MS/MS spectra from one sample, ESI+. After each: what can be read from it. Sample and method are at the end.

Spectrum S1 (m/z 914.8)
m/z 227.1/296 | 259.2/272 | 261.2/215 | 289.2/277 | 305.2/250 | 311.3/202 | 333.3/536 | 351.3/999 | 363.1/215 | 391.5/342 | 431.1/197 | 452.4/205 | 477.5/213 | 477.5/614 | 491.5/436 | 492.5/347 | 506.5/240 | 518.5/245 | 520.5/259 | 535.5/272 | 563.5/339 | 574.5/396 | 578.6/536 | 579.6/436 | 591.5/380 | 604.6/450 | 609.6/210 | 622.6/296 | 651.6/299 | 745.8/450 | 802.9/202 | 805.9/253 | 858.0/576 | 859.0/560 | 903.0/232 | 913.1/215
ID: Tentative composition C58H106NO6+. The selected precursor is its M+2 isotope peak. Confidence 0.63. Eluted at 11.5 min.

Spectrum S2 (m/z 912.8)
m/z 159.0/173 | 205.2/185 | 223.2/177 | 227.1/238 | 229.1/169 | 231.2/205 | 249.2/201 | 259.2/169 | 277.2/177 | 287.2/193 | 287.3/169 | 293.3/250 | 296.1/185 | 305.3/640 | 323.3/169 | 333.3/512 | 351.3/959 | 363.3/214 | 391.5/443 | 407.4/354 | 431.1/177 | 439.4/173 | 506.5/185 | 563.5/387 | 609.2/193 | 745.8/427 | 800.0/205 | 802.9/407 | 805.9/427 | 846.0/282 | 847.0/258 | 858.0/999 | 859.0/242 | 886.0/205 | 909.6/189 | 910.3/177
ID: Tentative composition C58H106NO6+. Eluted at 11.8 min.

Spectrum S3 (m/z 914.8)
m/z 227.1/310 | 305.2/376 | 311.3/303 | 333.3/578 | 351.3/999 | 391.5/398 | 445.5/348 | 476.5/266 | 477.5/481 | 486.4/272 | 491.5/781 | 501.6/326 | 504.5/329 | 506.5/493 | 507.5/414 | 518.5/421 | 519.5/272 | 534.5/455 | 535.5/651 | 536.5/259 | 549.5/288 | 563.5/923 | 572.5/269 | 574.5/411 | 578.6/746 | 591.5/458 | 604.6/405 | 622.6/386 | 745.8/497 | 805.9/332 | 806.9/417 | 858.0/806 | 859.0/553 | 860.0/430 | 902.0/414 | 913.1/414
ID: Tentative composition C58H106NO6+. The selected precursor is its M+2 isotope peak. Confidence 0.60. Eluted at 11.6 min.

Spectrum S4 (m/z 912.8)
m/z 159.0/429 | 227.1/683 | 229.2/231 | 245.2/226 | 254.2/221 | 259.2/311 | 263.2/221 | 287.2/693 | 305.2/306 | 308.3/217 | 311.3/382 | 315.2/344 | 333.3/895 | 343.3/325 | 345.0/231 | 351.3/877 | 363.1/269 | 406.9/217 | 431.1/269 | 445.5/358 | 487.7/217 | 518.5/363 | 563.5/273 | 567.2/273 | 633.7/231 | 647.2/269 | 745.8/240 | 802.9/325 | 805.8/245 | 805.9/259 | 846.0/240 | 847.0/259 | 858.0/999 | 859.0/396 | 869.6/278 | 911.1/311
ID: Tentative composition C58H106NO6+. Eluted at 11.8 min.

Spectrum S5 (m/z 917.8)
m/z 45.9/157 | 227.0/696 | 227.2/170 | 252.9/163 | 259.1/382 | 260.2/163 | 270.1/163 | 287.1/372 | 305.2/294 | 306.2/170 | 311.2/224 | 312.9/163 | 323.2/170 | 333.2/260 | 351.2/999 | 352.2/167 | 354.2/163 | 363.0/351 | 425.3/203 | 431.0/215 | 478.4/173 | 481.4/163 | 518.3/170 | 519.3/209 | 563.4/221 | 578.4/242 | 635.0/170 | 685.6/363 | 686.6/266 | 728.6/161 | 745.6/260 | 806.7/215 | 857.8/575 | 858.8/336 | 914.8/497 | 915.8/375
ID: Tentative composition C58H102NaO6+. This ion alone may not settle the call. Eluted at 12.0 min.

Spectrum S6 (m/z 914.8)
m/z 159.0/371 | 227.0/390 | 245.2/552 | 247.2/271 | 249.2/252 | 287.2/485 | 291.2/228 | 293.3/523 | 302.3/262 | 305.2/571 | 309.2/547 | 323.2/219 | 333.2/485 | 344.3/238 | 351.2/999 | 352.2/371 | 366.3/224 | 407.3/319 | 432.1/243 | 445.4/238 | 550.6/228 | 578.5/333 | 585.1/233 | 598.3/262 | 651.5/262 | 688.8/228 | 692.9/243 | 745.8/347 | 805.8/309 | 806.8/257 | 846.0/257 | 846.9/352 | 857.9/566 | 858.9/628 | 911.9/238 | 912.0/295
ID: Tentative composition C58H106NO6+. The selected precursor is its M+2 isotope peak. Confidence 0.55. Eluted at 12.1 min.

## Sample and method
Organism: Cyanobacteria
Instrument: maXis
Study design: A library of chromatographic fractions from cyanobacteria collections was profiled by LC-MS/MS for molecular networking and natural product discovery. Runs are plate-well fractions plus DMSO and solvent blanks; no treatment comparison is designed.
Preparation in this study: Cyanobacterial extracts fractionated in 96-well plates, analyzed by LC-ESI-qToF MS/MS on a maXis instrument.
This injection: method: LC-ESI-qToF MS/MS, maXis
Study: Cyanobacteria
